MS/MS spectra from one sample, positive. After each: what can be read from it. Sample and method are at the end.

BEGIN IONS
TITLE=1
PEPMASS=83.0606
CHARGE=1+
51.8975 3
55.0548 20
56.0500 100 C3H6N+ (loss of HCN)
57.0705 6
59.0497 25
60.0449 5
74.0604 5
74.0968 15
83.0607 65 C4H7N2+ precursor
END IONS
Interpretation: [M+H]+ of C4H6N2; best candidate, uncertain: Fomepizole, Cc1cn[nH]c1. It comes off at 3.2 min.
Chance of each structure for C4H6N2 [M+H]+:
- Fomepizole, Cc1cn[nH]c1, p=63%
- 4-methylimidazole, Cc1cnc[nH]1, p=6%
- none of these, p=31%

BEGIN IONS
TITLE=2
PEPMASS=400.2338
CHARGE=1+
70.0655 46
72.0812 48
81.0702 32 C6H9+
84.0810 38
86.0966 100
93.0701 27 C7H9+
95.0857 30 C7H11+
105.0702 26 C8H9+
107.0858 44 C8H11+
116.0710 25
119.0860 29 C9H11+
120.0813 46
135.0811 26 C9H11O+
147.0811 25 C10H11O+
149.0965 25 C10H13O+
151.0757 24 C9H11O2+
159.1171 28 C12H15+
167.1070 30 C10H15O2+
171.1176 25 C13H15+
175.1124 24 C12H15O+
207.1132 39
255.1746 27 C18H23O+
283.1699 36 C19H23O2+
301.1805 50 C19H25O3+ (loss of CH9NO4)
319.1914 30 C19H27O4+ (loss of CH7NO3)
329.1755 40 C20H25O4+ (loss of H9NO3)
347.1862 53 C20H27O5+ (loss of 2 H2O + NH3)
365.1967 32 C20H29O6+ (loss of H2O + NH3)
END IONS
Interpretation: Ion formula probably C20H34NO7+. It comes off at 2.7 min.

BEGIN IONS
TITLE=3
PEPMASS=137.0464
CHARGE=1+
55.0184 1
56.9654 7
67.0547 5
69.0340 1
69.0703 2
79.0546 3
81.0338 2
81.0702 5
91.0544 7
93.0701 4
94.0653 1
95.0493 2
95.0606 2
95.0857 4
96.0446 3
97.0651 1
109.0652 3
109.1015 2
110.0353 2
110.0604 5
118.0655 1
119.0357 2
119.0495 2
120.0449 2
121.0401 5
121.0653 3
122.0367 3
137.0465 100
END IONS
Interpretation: Ion C5H5N4O+, likely [M+H]+ of C5H4N4O; structure open. It comes off at 3.4 min.

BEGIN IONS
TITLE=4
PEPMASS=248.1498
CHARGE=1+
69.0703 13 C5H9+
79.0546 14 C6H7+
81.0702 26 C6H9+
93.0701 27 C7H9+
95.0857 13 C7H11+
97.1014 39 C7H13+
107.0858 36 C8H11+
119.0860 14 C9H11+
121.1016 23
123.1173 37 C9H15+
125.0966 29 C8H13O+
133.1018 18
135.1174 26 C10H15+
143.1073 35 C8H15O2+
145.1018 18
147.1176 16
149.0965 19 C10H13O+ (loss of CH9NO4)
159.1172 19
167.1071 76 C10H15O2+ (loss of CH7NO3)
171.1019 37 C9H15O3+ (loss of C2H7NO2)
177.0917 14 C11H13O2+ (loss of H9NO3)
189.0918 14
189.1129 18 C9H17O4+ (loss of C2H5NO)
195.1025 100 C11H15O3+ (loss of 2 H2O + NH3)
203.1076 18
203.1438 16
213.1129 58 C11H17O4+ (loss of H2O + NH3)
231.1384 17
END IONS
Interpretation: Ion formula probably C11H22NO5+. It comes off at 2.7 min.

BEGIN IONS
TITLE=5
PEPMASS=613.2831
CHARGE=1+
86.0966 6 C5H12N+
107.0858 6 C8H11+
120.0813 4 C8H10N+
126.0225 53 C2H8NO3S+
145.1017 5 C11H13+
159.1172 9 C12H15+
185.1334 4 C14H17+
199.1490 9 C15H19+
208.0645 17 C7H14NO4S+
209.1332 20
211.1489 5 C16H19+
213.1644 10 C16H21+
225.1641 5 C17H21+
227.1434 19 C16H19O+
227.1797 9 C17H23+
241.1954 5 C18H25+
319.2425 26
320.2458 7
337.2531 57
338.2565 15
462.2681 100
463.2712 33
464.2711 4
480.2784 29
481.2816 10
498.2892 13
499.2926 5
516.3018 5 C26H46NO7S+ (loss of H3NO3S)
END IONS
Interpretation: Composition C26H49N2O10S2+; not identified further. Likely class: Steroids and steroid derivatives. It comes off at 3.3 min.

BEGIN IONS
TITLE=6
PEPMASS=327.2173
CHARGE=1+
67.0546 40 C5H7+
71.0859 45 C5H11+
81.0701 81 C6H9+
93.0700 75 C7H9+
95.0857 77 C7H11+
97.0650 42 C6H9O+
99.0806 58 C6H11O+
105.0701 51 C8H9+
107.0858 56 C8H11+
109.1015 48 C8H13+
119.0860 46 C9H11+
121.1016 48
123.0808 54 C8H11O+
125.0966 45 C8H13O+
131.0861 53 C10H11+
133.1017 47
135.0809 40 C9H11O+
141.1280 43 C9H17O+
149.0965 75 C10H13O+
177.0915 100 C11H13O2+
195.1025 84 C11H15O3+
201.0917 41
211.1488 60 C16H19+
229.1590 47 C16H21O+ (loss of C2H10O4)
273.1852 59 C18H25O2+ (loss of 3 H2O)
291.1958 97 C18H27O3+ (loss of 2 H2O)
293.0923 42
311.1032 61
END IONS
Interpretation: Ion C18H31O5+, likely [M+H]+ of C18H30O5; structure open. A better scan would help confirm this. It comes off at 3.2 min.

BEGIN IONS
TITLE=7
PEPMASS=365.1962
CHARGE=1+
67.0546 43 C5H7+
81.0701 56 C6H9+
85.0650 31 C5H9O+
93.0700 49 C7H9+
95.0857 46 C7H11+
107.0858 57 C8H11+
109.1015 44 C8H13+
121.1016 37
133.1017 33
135.0810 33 C9H11O+
139.1123 37 C9H15O+
153.0913 33 C9H13O2+
156.1021 49
161.0599 41 C10H9O2+
241.1590 42 C17H21O+
243.1383 33 C16H19O2+
255.1746 36 C18H23O+
273.1853 31 C18H25O2+ (loss of C2H4O4)
275.2011 31 C18H27O2+ (loss of C2H2O4)
283.1695 100 C19H23O2+ (loss of CH6O4)
285.1854 42 C19H25O2+ (loss of CH4O4)
289.1439 35 C17H21O4+ (loss of C3H8O2)
301.1801 73 C19H25O3+ (loss of CH2O2 + H2O)
319.1909 34 C19H27O4+ (loss of CH2O2)
329.1751 58 C20H25O4+ (loss of 2 H2O)
331.1909 43
347.1857 63 C20H27O5+ (loss of H2O)
365.1950 32 C20H29O6+ precursor
END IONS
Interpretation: Ion C20H29O6+, likely [M+H]+ of C20H28O6; structure open. It comes off at 3.1 min.

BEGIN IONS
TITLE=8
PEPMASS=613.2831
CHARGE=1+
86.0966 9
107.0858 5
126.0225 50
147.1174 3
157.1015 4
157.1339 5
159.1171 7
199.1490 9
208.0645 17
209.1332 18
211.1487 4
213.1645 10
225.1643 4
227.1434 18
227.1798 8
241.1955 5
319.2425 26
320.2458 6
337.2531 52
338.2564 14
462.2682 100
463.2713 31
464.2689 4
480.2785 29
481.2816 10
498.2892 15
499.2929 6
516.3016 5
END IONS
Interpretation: Composition C26H49N2O10S2+; not identified further. It comes off at 3.0 min.

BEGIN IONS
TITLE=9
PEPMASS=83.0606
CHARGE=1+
54.9272 4
55.0548 47
56.0500 100 C3H6N+ (loss of HCN)
59.0497 21
60.0762 5
61.9316 5
67.0548 5
68.8782 4
69.8978 4
73.0654 5
74.0968 21
83.0606 43 C4H7N2+ precursor
END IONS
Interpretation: [M+H]+ of C4H6N2; best candidate, uncertain: Fomepizole, Cc1cn[nH]c1. It comes off at 3.0 min.
Chance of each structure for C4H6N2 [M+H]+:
- Fomepizole, Cc1cn[nH]c1, p=61%
- 4-methylimidazole, Cc1cnc[nH]1, p=6%
- none of these, p=33%

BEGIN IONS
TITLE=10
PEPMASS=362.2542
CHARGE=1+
67.0546 37 C5H7+
69.0702 53 C5H9+
79.0545 34 C6H7+
81.0701 68 C6H9+
83.0493 27 C5H7O+
93.0700 58 C7H9+
95.0857 45 C7H11+
97.0650 32 C6H9O+
97.1014 23 C7H13+
105.0701 31 C8H9+
107.0858 48 C8H11+
109.0651 25 C7H9O+
109.1015 34 C8H13+
119.0859 28 C9H11+
121.1016 44
123.0808 54 C8H11O+
125.0965 37 C8H13O+
131.0860 24 C10H11+
133.1017 22
135.0809 28 C9H11O+
137.0966 36 C9H13O+
151.0757 48 C9H11O2+
169.0862 41 C9H13O3+
189.1128 23 C9H17O4+
273.1852 52 C18H25O2+ (loss of H11NO4)
291.1957 100 C18H27O3+ (loss of H9NO3)
309.2064 43 C18H29O4+ (loss of 2 H2O + NH3)
317.1750 24
END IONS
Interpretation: Tentatively delta14-9-PhytoF, CCC(O)C=CC(O)C1CC(O)C(CCCCCCCC(=O)O)O1 or a related isomer (C18H32O6, [M+NH4]+). It comes off at 3.0 min.
Chance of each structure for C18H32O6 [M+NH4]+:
- delta14-10-PhytoF, CCC(O)C=CC1OC(C(O)CCCCCCCC(=O)O)CC1O, p=12%
- delta14-9-PhytoF, CCC(O)C=CC(O)C1CC(O)C(CCCCCCCC(=O)O)O1, p=6%
- FA 18:2+4O, CCC(O)C1CC(O)C(C=CC(O)CCCCCCCC(=O)O)O1, p=6%
- delta10-13-PhytoF, CCC1OC(C(O)C=CC(O)CCCCCCCC(=O)O)CC1O, p=5%
- none of these, p=71%

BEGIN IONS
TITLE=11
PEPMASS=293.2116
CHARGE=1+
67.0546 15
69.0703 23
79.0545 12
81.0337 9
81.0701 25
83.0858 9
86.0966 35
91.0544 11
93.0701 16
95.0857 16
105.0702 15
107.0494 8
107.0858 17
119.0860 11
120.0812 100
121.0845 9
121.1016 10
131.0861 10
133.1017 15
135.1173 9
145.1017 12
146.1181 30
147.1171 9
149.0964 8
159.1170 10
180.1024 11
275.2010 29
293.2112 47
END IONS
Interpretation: Precursor loses H2O to 275.2010. By mass alone: 159.1170 C12H15+, 149.0964 C10H13O+, 147.1171 C11H15+, 145.1017 C11H13+, 135.1173 C10H15+, 131.0861 C10H11+, 119.0860 C9H11+, 107.0858 C8H11+, 107.0494 C7H7O+, 105.0702 C8H9+, 95.0857 C7H11+, 93.0701 C7H9+, 91.0544 C7H7+, 86.0966 C5H12N+, 83.0858 C6H11+, 81.0701 C6H9+, 81.0337 C5H5O+, 79.0545 C6H7+, 69.0703 C5H9+, 67.0546 C5H7+. Commonly read as 86.0966 (leucine or isoleucine immonium), though other structures fit. It comes off at 2.8 min.

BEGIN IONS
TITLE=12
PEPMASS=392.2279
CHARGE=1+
67.0546 31 C5H7+
69.0703 31 C5H9+
79.0545 26 C6H7+
81.0702 55 C6H9+
93.0701 43 C7H9+
95.0857 65 C7H11+
105.0702 27 C8H9+
107.0858 39 C8H11+
109.0652 27 C7H9O+
109.1015 41 C8H13+
119.0860 32 C9H11+
121.0652 26 C8H9O+
121.1016 34
123.0809 86 C8H11O+
125.0966 32 C8H13O+
133.1017 31
135.0811 25 C9H11O+
137.0967 26 C9H13O+
139.0760 49 C8H11O2+
141.0916 37 C8H13O2+
149.0965 26 C10H13O+
151.0757 61 C9H11O2+
155.1070 50 C9H15O2+
167.0707 33 C9H11O3+
169.0863 66 C9H13O3+
185.0816 37 C9H13O4+
187.0972 100 C9H15O4+
189.1127 25 C9H17O4+
END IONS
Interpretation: Ion C18H34NO8+, likely [M+NH4]+ of C18H30O8; structure open. It comes off at 3.5 min.
Chance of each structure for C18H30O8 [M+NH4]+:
- 9-(8-carboxyoctanoylperoxy)-9-oxononanoic acid, O=C(O)CCCCCCCC(=O)OOC(=O)CCCCCCCC(=O)O, p=14%
- none of these, p=86%

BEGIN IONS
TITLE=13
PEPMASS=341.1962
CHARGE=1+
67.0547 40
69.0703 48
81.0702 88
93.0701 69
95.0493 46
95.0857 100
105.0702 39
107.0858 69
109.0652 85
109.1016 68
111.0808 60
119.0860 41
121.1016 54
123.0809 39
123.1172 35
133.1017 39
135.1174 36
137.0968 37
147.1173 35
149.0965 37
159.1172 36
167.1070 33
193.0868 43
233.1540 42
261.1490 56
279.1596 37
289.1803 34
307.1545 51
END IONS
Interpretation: By mass alone: 159.1172 C12H15+, 149.0965 C10H13O+, 147.1173 C11H15+, 137.0968 C9H13O+, 135.1174 C10H15+, 123.1172 C9H15+, 123.0809 C8H11O+, 119.0860 C9H11+, 111.0808 C7H11O+, 109.1016 C8H13+, 109.0652 C7H9O+, 107.0858 C8H11+, 105.0702 C8H9+, 95.0857 C7H11+, 95.0493 C6H7O+, 93.0701 C7H9+, 81.0702 C6H9+, 69.0703 C5H9+, 67.0547 C5H7+. It comes off at 3.3 min.

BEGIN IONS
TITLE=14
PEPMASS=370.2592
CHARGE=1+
81.0702 47 C6H9+
93.0701 25 C7H9+
95.0857 42 C7H11+
107.0859 43 C8H11+
109.1016 31 C8H13+
119.0860 25 C9H11+
121.1016 27
133.1018 28
145.1017 29 C11H13+
159.1171 24 C12H15+
167.1071 38 C10H15O2+
201.0919 60 C13H13O2+
211.1489 25
249.1126 30
253.1957 25 C19H25+
267.1748 90 C19H23O+
271.1698 37 C18H23O2+ (loss of C2H13NO3)
273.1854 35 C18H25O2+ (loss of C2H11NO3)
285.1854 28 C19H25O2+ (loss of CH11NO3)
289.1805 37 C18H25O3+ (loss of C2H11NO2)
291.1960 23 C18H27O3+ (loss of C2H9NO2)
317.1753 36
317.2121 31 C20H29O3+ (loss of 2 H2O + NH3)
329.1753 45
331.1911 35
335.1856 42
353.1740 100
353.2486 24
END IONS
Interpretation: Ion formula probably C20H36NO5+. It comes off at 3.3 min.

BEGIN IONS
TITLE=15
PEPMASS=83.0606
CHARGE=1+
55.0548 28
56.0501 100 C3H6N+ (loss of HCN)
59.0497 32
60.0448 6
61.0290 11
61.0652 5
67.0547 6
67.9568 5
71.0931 5
74.0605 5
74.0969 28
76.8823 5
83.0607 74 C4H7N2+ precursor
END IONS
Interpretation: [M+H]+ of C4H6N2; best candidate, uncertain: Fomepizole, Cc1cn[nH]c1. It comes off at 3.3 min.
Chance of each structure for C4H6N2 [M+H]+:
- Fomepizole, Cc1cn[nH]c1, p=62%
- 4-methylimidazole, Cc1cnc[nH]1, p=6%
- none of these, p=32%

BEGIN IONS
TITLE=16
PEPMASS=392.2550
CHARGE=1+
69.0703 4 C5H9+
70.0655 8 C4H8N+
72.0812 5 C4H10N+
81.0702 7 C6H9+
84.0810 5 C5H10N+
85.0650 4
86.0966 100 C5H12N+
87.1000 5
93.0701 5 C7H9+
95.0493 4
95.0857 6 C7H11+
97.0650 3
105.0702 4
107.0858 5 C8H11+
109.0652 4
109.1015 5 C8H13+
119.0860 4 C9H11+
120.0813 18 C8H10N+
121.1017 6
123.0809 4
123.1173 3
133.1018 4
166.0867 4
199.1814 37 C11H23N2O+
200.1849 4
227.1758 10 C12H23N2O2+
233.1652 6 C14H21N2O+
279.1708 4 C15H23N2O3+
END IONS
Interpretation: Tentatively Leu-Leu-Phe, CC(C)CC(N)C(=O)NC(CC(C)C)C(=O)NC(Cc1ccccc1)C(=O)O or a related isomer (C21H33N3O4, [M+H]+). It comes off at 2.7 min.
Chance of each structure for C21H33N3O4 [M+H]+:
- Leu-Leu-Phe, CC(C)CC(N)C(=O)NC(CC(C)C)C(=O)NC(Cc1ccccc1)C(=O)O, p=20%
- Ile-Leu-Phe, CCC(C)C(N)C(=O)NC(CC(C)C)C(=O)NC(Cc1ccccc1)C(=O)O, p=5%
- Leu-Ile-Phe, CCC(C)C(NC(=O)C(N)CC(C)C)C(=O)NC(Cc1ccccc1)C(=O)O, p=5%
- Ile-Ile-Phe, CCC(C)C(N)C(=O)NC(C(=O)NC(Cc1ccccc1)C(=O)O)C(C)CC, p=4%
- none of these, p=66%

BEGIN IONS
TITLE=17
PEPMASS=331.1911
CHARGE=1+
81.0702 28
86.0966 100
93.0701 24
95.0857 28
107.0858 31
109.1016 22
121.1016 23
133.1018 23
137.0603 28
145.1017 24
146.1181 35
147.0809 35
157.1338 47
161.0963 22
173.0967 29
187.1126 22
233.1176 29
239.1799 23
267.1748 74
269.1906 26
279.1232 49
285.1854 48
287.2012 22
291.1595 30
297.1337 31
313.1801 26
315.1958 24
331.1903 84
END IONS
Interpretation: Precursor loses H2O to 313.1801, CO2 to 287.2012, CH2O2 to 285.1854, CH2O2 + H2O to 267.1748. By mass alone: 157.1338 C8H17N2O+, 146.1181 C7H16NO2+, 145.1017 C11H13+, 137.0603 C8H9O2+, 109.1016 C8H13+, 107.0858 C8H11+, 95.0857 C7H11+, 93.0701 C7H9+, 86.0966 C5H12N+, 81.0702 C6H9+. Commonly read as 86.0966 (leucine or isoleucine immonium), though other structures fit. It comes off at 2.7 min.

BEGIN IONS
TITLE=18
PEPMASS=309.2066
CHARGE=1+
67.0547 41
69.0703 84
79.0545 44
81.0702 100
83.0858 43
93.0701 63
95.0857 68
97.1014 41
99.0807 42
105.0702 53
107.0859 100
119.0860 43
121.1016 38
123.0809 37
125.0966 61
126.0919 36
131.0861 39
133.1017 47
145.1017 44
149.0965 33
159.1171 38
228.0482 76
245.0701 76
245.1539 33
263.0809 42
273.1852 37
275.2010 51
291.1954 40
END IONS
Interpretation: Precursor loses H2O to 291.1954, 2 H2O to 273.1852. By mass alone: 159.1171 C12H15+, 149.0965 C10H13O+, 145.1017 C11H13+, 131.0861 C10H11+, 125.0966 C8H13O+, 123.0809 C8H11O+, 119.0860 C9H11+, 107.0859 C8H11+, 105.0702 C8H9+, 99.0807 C6H11O+, 97.1014 C7H13+, 95.0857 C7H11+, 93.0701 C7H9+, 83.0858 C6H11+, 81.0702 C6H9+, 79.0545 C6H7+, 69.0703 C5H9+, 67.0547 C5H7+. It comes off at 2.7 min.

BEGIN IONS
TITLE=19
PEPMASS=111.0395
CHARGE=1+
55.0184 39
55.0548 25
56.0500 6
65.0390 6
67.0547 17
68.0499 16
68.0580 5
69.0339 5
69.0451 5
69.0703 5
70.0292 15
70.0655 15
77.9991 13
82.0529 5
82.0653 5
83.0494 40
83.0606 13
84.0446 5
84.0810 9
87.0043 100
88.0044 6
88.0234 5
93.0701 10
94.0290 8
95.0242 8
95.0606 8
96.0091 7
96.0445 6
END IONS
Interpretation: No confident match or formula. It comes off at 3.0 min.

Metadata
Source: Mus musculus
Mass spectrometer: Q-Exactive
Preparation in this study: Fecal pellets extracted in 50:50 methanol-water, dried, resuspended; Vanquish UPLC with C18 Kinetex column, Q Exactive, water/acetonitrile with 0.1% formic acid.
This injection: material: feces
Study: assorted dataset
